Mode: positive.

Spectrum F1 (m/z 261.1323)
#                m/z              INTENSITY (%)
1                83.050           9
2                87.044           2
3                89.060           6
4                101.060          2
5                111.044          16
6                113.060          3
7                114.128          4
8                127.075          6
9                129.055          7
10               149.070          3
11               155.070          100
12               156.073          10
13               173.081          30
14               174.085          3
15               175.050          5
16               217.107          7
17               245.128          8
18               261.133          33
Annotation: Probably not a sample metabolite as such: magnesium adduct ion, MgC12H19N3O2+. (p = 0.65). Retention 3.2 min.

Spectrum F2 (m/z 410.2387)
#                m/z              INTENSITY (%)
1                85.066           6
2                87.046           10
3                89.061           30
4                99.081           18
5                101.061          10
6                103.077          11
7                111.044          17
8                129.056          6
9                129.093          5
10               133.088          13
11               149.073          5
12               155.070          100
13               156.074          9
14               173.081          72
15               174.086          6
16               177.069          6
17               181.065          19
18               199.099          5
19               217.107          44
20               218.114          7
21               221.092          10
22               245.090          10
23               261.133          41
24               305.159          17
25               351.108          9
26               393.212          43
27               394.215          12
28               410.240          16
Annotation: Ion C18H36NO9+, likely [M+NH4]+ of C18H32O9; structure open. (p = 0.87). Retention 3.3 min.
Structure candidates for C18H32O9 [M+NH4]+, most likely first: O=C1CCCCC(=O)OCCOCCOCCOCCOCCOCCO1 (in silico), p=0.12 | other, p=0.88
Peak formulas, by exact mass: 85.066 C5H9O+ | 87.046 C4H7O2+ | 89.061 C4H9O2+ | 99.081 C6H11O+ | 101.061 C5H9O2+ | 103.077 C5H11O2+ | 111.044 C6H7O2+ | 129.056 C6H9O3+ | 129.093 C7H13O2+ | 173.081 C8H13O4+ | 181.065 C13H9O+ | 217.107 C10H17O5+ | 245.090 C7H17O9+ | 261.133 C12H21O6+ | 305.159 C14H25O7+ | 393.212 C18H33O9+ loss of NH3 | 410.240 C18H36NO9+ precursor

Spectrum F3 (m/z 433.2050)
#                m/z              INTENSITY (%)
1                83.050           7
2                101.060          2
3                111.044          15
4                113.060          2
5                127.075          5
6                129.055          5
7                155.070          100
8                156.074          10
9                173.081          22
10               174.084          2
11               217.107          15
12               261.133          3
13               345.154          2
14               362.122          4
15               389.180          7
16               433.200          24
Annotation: [M+H]+ of C20H32O10; best candidate, uncertain: 1,4,7,14,17,20-hexaoxacyclohexacosane-8,13,21,26-tetrone, O=C1CCCCC(=O)OCCOCCOC(=O)CCCCC(=O)OCCOCCO1. Class: Carboxylic acids and derivatives. (p = 0.67). Retention 3.3 min.
Structure candidates for C20H32O10 [M+H]+, most likely first: 1,4,7,14,17,20-hexaoxacyclohexacosane-8,13,21,26-tetrone, O=C1CCCCC(=O)OCCOCCOC(=O)CCCCC(=O)OCCOCCO1, p=0.67 | other, p=0.33
Peak formulas, by exact mass: 83.050 C5H7O+ | 111.044 C6H7O2+ | 127.075 C7H11O2+ | 129.055 C6H9O3+ | 173.081 C8H13O4+ | 217.107 C10H17O5+ | 389.180 C18H29O9+ loss of C2H4O

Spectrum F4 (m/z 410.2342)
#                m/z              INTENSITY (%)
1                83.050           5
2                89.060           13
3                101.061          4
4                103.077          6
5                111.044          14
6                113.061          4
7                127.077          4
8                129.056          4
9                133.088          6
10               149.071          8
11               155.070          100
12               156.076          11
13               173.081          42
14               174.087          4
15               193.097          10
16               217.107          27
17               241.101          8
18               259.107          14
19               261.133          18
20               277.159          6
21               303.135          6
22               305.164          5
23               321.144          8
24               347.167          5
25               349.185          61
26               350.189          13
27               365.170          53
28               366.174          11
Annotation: Tentative composition C18H36NO9+. This scan alone may not settle the call. (p = 0.52). Retention 3.1 min.
Peak formulas, by exact mass: 83.050 C5H7O+ | 89.060 C4H9O2+ | 103.077 C5H11O2+ | 111.044 C6H7O2+ | 173.081 C8H13O4+ | 217.107 C10H17O5+ | 261.133 C12H21O6+ | 349.185 C16H29O8+ loss of C2H7NO

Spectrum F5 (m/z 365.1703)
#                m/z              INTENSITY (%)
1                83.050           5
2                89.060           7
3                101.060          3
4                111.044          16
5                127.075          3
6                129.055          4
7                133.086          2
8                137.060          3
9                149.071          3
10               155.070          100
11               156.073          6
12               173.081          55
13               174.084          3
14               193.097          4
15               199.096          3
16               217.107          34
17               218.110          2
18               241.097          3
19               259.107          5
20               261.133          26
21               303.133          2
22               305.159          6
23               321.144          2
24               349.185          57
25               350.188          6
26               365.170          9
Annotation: Ion C18H25N2O6+, likely [M+H]+ of C18H24N2O6; structure open. This scan alone may not settle the call. (p = 0.83). Retention 3.1 min.
Peak formulas, by exact mass: 83.050 C5H7O+ | 89.060 C4H9O2+ | 111.044 C6H7O2+ | 129.055 C6H9O3+ | 173.081 C8H13O4+ | 217.107 C10H17O5+ | 259.107 C14H15N2O3+ | 261.133 C12H21O6+ | 365.170 C18H25N2O6+ precursor

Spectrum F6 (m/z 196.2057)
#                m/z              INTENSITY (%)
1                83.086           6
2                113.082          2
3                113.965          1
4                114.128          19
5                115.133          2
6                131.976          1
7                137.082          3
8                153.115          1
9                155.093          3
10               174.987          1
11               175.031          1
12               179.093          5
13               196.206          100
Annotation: [M+H]+ of C13H25N, probably N,N-Dicyclohexylmethylamine, CN(C1CCCCC1)C1CCCCC1. (p = 0.71). Retention 3.0 min.
Structure candidates for C13H25N [M+H]+, most likely first: N,N-Dicyclohexylmethylamine, CN(C1CCCCC1)C1CCCCC1, p=0.71 | N-hept-6-enylcyclohexanamine, C=CCCCCCNC1CCCCC1, p=0.08 | other, p=0.21
Peak formulas, by exact mass: 83.086 C6H11+ from *C1CCCCC1 | 114.128 C7H16N+ from *N(C)C1CCCCC1 | 196.206 C13H26N+ precursor

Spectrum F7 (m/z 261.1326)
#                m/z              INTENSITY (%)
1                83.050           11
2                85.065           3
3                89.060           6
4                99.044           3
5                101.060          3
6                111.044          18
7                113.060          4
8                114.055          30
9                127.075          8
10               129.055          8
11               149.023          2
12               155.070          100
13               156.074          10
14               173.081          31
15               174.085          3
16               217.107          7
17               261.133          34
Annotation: [M+H]+ of C12H20O6; best candidate, uncertain: 1,4,7,10-tetraoxacyclohexadecane-11,16-dione, O=C1CCCCC(=O)OCCOCCOCCO1. (p = 0.54). Retention 3.1 min.
Structure candidates for C12H20O6 [M+H]+, most likely first: 1,4,7,10-tetraoxacyclohexadecane-11,16-dione, O=C1CCCCC(=O)OCCOCCOCCO1, p=0.54 | other, p=0.46
Peak formulas, by exact mass: 83.050 C5H7O+ | 89.060 C4H9O2+ | 111.044 C6H7O2+ | 127.075 C7H11O2+ | 129.055 C6H9O3+ | 173.081 C8H13O4+ loss of C4H8O2 | 217.107 C10H17O5+ loss of C2H4O | 261.133 C12H21O6+ precursor

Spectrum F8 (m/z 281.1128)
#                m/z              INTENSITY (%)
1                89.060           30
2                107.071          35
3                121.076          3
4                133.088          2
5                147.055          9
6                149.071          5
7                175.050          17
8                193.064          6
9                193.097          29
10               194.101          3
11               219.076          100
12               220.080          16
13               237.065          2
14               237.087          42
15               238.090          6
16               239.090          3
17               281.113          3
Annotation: Composition C13H17N2O5+; not identified further. This scan alone may not settle the call. (p = 0.92). Retention 3.1 min.
Structure candidates, most likely first: Cc1ccc(NC(=O)OCCO)cc1NC(=O)OCCO as [M+H-H2O]+, p=0.27 | C=COC(=O)Nc1cc(NC(=O)OCCO)ccc1C as [M+H]+ (in silico), p=0.03 | other, p=0.70
Peak formulas, by exact mass: 89.060 C4H9O2+ | 107.071 C4H11O3+ | 147.055 C8H7N2O+ | 149.071 C8H9N2O+ | 175.050 C9H7N2O2+ | 193.097 C10H13N2O2+ loss of C3H4O3 | 219.076 C11H11N2O3+ loss of C2H6O2 | 237.087 C11H13N2O4+ loss of C2H4O | 281.113 C13H17N2O5+ precursor

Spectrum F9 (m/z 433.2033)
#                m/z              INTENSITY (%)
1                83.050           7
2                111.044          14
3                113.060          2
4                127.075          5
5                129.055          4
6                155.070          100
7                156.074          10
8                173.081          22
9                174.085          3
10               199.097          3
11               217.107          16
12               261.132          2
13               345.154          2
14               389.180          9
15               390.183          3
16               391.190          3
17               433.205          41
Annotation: [M+H]+ of C20H32O10; best candidate, uncertain: 1,4,7,14,17,20-hexaoxacyclohexacosane-8,13,21,26-tetrone, O=C1CCCCC(=O)OCCOCCOC(=O)CCCCC(=O)OCCOCCO1. (p = 0.67). Retention 3.0 min.
Structure candidates for C20H32O10 [M+H]+, most likely first: 1,4,7,14,17,20-hexaoxacyclohexacosane-8,13,21,26-tetrone, O=C1CCCCC(=O)OCCOCCOC(=O)CCCCC(=O)OCCOCCO1, p=0.67 | other, p=0.33
Peak formulas, by exact mass: 83.050 C5H7O+ | 111.044 C6H7O2+ | 127.075 C7H11O2+ | 129.055 C6H9O3+ | 173.081 C8H13O4+ | 217.107 C10H17O5+ | 389.180 C18H29O9+ loss of C2H4O | 433.205 C20H33O10+ precursor

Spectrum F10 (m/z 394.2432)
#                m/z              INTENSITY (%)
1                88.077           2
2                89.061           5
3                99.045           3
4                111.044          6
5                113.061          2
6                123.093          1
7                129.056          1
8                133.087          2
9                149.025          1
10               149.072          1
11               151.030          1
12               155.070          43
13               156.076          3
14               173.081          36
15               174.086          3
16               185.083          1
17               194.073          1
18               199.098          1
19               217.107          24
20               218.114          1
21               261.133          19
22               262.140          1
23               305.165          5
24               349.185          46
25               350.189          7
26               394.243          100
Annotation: Tentative composition C18H36NO8+. This scan alone may not settle the call. (p = 0.79). Retention 3.1 min.
Peak formulas, by exact mass: 88.077 C4H10NO+ | 89.061 C4H9O2+ | 99.045 C5H7O2+ | 111.044 C6H7O2+ | 113.061 C6H9O2+ | 173.081 C8H13O4+ | 217.107 C10H17O5+ | 261.133 C12H21O6+ | 349.185 C16H29O8+ loss of C2H7N | 394.243 C18H36NO8+ precursor

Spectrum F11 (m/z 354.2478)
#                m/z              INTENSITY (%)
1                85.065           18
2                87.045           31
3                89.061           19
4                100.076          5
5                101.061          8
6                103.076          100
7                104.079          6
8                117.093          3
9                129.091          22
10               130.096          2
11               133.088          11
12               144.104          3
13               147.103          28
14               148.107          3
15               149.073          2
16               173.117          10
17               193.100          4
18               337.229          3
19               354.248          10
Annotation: Ion C16H36NO7+, likely [M+NH4]+ of C16H32O7; structure open. (p = 0.87). Retention 3.2 min.
Peak formulas, by exact mass: 85.065 C5H9O+ | 87.045 C4H7O2+ | 89.061 C4H9O2+ | 101.061 C5H9O2+ | 103.076 C5H11O2+ | 129.091 C7H13O2+ | 147.103 C7H15O3+ | 173.117 C9H17O3+ | 354.248 C16H36NO7+ precursor

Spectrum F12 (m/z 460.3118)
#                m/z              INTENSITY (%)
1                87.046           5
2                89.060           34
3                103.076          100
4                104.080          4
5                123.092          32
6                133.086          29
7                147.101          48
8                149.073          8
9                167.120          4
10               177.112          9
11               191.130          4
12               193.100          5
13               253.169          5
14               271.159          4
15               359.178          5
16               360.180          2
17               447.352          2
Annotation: [M+NH4]+ of C20H42O10; best candidate, uncertain: COCCOCCOCCOCCOCCOCCOCCOCCOCCOC. Class: Organooxygen compounds. (p = 0.66). Retention 3.0 min.
Structure candidates for C20H42O10 [M+NH4]+, most likely first: COCCOCCOCCOCCOCCOCCOCCOCCOCCOC, p=0.66 | other, p=0.34
Peak formulas, by exact mass: 87.046 C4H7O2+ | 89.060 C4H9O2+ | 103.076 C5H11O2+ | 147.101 C7H15O3+ | 177.112 C8H17O4+

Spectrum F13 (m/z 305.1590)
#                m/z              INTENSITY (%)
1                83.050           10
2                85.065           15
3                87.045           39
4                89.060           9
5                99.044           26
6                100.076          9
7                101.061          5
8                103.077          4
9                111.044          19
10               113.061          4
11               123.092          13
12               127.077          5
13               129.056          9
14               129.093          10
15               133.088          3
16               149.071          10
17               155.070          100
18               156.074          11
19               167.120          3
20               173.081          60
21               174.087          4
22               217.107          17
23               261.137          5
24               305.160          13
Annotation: Composition C14H25O7+; not identified further. This scan alone may not settle the call. (p = 0.92). Retention 3.3 min.
Peak formulas, by exact mass: 83.050 C5H7O+ | 85.065 C5H9O+ | 87.045 C4H7O2+ | 89.060 C4H9O2+ | 99.044 C5H7O2+ | 101.061 C5H9O2+ | 111.044 C6H7O2+ | 113.061 C6H9O2+ | 127.077 C7H11O2+ | 129.056 C6H9O3+ | 129.093 C7H13O2+ | 173.081 C8H13O4+ | 217.107 C10H17O5+ loss of C4H8O2 | 305.160 C14H25O7+ precursor

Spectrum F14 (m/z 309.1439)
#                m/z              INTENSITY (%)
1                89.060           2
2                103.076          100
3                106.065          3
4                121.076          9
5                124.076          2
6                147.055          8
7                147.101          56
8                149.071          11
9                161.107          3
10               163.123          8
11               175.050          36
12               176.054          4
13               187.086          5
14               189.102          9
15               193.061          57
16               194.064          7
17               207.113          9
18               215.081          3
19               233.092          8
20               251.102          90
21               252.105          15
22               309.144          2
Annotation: Ion C15H21N2O5+, likely [M+H]+ of C15H20N2O5; structure open. (p = 0.89). Retention 3.5 min.
Peak formulas, by exact mass: 103.076 C5H11O2+ | 121.076 C7H9N2+ | 147.055 C8H7N2O+ | 147.101 C7H15O3+ | 149.071 C8H9N2O+ | 163.123 C10H15N2+ | 175.050 C9H7N2O2+ | 187.086 C11H11N2O+ | 189.102 C11H13N2O+ | 193.061 C9H9N2O3+ | 207.113 C11H15N2O2+ | 233.092 C12H13N2O3+ loss of C3H8O2 | 251.102 C12H15N2O4+ loss of C3H6O | 309.144 C15H21N2O5+ precursor

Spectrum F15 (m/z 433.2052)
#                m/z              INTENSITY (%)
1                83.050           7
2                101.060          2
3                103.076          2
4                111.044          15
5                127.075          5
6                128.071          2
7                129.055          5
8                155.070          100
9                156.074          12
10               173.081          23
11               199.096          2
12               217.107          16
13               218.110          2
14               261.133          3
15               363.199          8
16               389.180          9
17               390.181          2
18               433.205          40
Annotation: [M+H]+ of C20H32O10; best candidate, uncertain: 1,4,7,14,17,20-hexaoxacyclohexacosane-8,13,21,26-tetrone, O=C1CCCCC(=O)OCCOCCOC(=O)CCCCC(=O)OCCOCCO1. (p = 0.67). Retention 3.4 min.
Structure candidates for C20H32O10 [M+H]+, most likely first: 1,4,7,14,17,20-hexaoxacyclohexacosane-8,13,21,26-tetrone, O=C1CCCCC(=O)OCCOCCOC(=O)CCCCC(=O)OCCOCCO1, p=0.67 | other, p=0.33
Peak formulas, by exact mass: 83.050 C5H7O+ | 111.044 C6H7O2+ | 127.075 C7H11O2+ | 129.055 C6H9O3+ | 173.081 C8H13O4+ | 217.107 C10H17O5+ | 389.180 C18H29O9+ loss of C2H4O | 433.205 C20H33O10+ precursor

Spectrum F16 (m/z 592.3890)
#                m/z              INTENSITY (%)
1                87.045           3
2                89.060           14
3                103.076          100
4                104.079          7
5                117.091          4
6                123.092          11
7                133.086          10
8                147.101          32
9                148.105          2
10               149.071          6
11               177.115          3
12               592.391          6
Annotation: [M+NH4]+ of C26H54O13; best candidate, uncertain: COCCOCCOCCOCCOCCOCCOCCOCCOCCOCCOCCOCCOC. Class: Organooxygen compounds. (p = 0.58). Retention 3.2 min.
Structure candidates for C26H54O13 [M+NH4]+, most likely first: COCCOCCOCCOCCOCCOCCOCCOCCOCCOCCOCCOCCOC, p=0.58 | other, p=0.42
Peak formulas, by exact mass: 89.060 C4H9O2+ | 103.076 C5H11O2+ | 147.101 C7H15O3+ | 592.391 C26H58NO13+ precursor

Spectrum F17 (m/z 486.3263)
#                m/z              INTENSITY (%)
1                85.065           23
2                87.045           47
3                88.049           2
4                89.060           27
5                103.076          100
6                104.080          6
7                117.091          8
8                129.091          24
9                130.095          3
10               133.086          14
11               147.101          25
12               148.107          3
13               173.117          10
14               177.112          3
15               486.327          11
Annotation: [M+NH4]+ of C22H44O10; best candidate, uncertain: C=CCOCCOCCOCCOCCOCCOCCOCCOCCOCCOC. (p = 0.61). Retention 3.5 min.
Structure candidates for C22H44O10 [M+NH4]+, most likely first: C=CCOCCOCCOCCOCCOCCOCCOCCOCCOCCOC, p=0.61 | other, p=0.39
Peak formulas, by exact mass: 85.065 C5H9O+ | 87.045 C4H7O2+ | 89.060 C4H9O2+ | 103.076 C5H11O2+ | 117.091 C6H13O2+ | 129.091 C7H13O2+ | 147.101 C7H15O3+ | 173.117 C9H17O3+ | 486.327 C22H48NO10+ precursor

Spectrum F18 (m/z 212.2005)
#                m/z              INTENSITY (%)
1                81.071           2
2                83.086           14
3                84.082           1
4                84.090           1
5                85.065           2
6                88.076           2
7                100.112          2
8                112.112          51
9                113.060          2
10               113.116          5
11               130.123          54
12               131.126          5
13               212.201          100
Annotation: Ion C13H26NO+, likely [M+H]+ of C13H25NO; structure open. (p = 0.73). Retention 3.1 min.
Peak formulas, by exact mass: 83.086 C6H11+ | 100.112 C6H14N+ | 112.112 C7H14N+ | 130.123 C7H16NO+ loss of C6H10 | 212.201 C13H26NO+ precursor

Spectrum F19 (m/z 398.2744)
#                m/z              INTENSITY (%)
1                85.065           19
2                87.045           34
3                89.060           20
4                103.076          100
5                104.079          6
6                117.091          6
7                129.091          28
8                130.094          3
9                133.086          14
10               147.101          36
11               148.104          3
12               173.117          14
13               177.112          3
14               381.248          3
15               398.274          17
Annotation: [M+NH4]+ of C18H36O8; best candidate, uncertain: C=CCOCCOCCOCCOCCOCCOCCOCCOC. Class: Organooxygen compounds. (p = 0.69). Retention 3.3 min.
Structure candidates for C18H36O8 [M+NH4]+, most likely first: C=CCOCCOCCOCCOCCOCCOCCOCCOC, p=0.69 | other, p=0.31
Peak formulas, by exact mass: 85.065 C5H9O+ | 87.045 C4H7O2+ | 89.060 C4H9O2+ | 103.076 C5H11O2+ | 117.091 C6H13O2+ | 129.091 C7H13O2+ | 147.101 C7H15O3+ | 173.117 C9H17O3+ | 398.274 C18H40NO8+ precursor

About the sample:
Organism: Homo sapiens
MS platform: Q Exactive
Preparation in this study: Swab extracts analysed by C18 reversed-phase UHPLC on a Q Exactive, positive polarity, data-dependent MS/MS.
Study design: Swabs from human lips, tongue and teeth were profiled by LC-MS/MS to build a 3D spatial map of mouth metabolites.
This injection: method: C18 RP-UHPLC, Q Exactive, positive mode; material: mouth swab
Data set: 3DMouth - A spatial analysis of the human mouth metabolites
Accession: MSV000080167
